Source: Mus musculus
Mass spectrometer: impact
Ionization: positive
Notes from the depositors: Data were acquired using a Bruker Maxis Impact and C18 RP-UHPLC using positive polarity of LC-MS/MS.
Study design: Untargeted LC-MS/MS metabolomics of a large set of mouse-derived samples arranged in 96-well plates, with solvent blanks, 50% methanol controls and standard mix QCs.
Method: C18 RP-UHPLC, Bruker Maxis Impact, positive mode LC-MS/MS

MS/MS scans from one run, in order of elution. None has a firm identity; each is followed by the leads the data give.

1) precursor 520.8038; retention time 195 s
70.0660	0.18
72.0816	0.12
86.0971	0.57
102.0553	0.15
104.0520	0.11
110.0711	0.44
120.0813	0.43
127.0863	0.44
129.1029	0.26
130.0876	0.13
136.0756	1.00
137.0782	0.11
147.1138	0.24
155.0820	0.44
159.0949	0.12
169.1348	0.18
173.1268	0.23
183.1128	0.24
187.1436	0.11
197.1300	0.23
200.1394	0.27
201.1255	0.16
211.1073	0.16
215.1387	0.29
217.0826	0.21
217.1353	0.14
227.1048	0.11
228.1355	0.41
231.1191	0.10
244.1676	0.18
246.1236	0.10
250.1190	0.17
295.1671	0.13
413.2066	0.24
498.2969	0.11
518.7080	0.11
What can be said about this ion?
Fragments with one fitting formula: 102.0553 C4H8NO2+, 86.0971 C5H12N+, 72.0816 C4H10N+, 70.0660 C4H8N+.

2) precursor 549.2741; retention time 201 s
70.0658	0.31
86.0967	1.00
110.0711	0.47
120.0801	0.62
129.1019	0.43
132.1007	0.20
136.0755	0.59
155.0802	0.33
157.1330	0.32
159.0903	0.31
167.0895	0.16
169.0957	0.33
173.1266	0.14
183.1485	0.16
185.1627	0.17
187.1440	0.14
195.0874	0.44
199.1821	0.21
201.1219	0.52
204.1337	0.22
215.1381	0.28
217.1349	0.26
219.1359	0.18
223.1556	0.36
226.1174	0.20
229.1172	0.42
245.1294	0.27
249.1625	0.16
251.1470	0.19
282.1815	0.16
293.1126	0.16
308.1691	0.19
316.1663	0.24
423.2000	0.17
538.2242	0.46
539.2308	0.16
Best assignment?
Formula candidates: C33H38N2NaO4+ (score 0.30, explains 95%). Fragments with one fitting formula: 86.0967 C5H12N+, 70.0658 C4H8N+.

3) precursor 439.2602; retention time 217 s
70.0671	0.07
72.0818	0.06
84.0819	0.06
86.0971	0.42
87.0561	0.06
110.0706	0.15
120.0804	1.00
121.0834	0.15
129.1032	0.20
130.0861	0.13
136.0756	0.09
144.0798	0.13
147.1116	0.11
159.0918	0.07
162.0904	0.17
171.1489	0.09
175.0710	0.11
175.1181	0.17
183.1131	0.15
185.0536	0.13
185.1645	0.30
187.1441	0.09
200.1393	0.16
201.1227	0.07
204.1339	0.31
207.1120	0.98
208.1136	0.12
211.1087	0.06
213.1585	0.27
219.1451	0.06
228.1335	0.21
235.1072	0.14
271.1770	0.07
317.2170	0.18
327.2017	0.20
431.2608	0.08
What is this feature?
Fragments with one fitting formula: 147.1116 C6H15N2O2+, 87.0561 C3H7N2O+, 86.0971 C5H12N+, 84.0819 C5H10N+, 72.0818 C4H10N+.
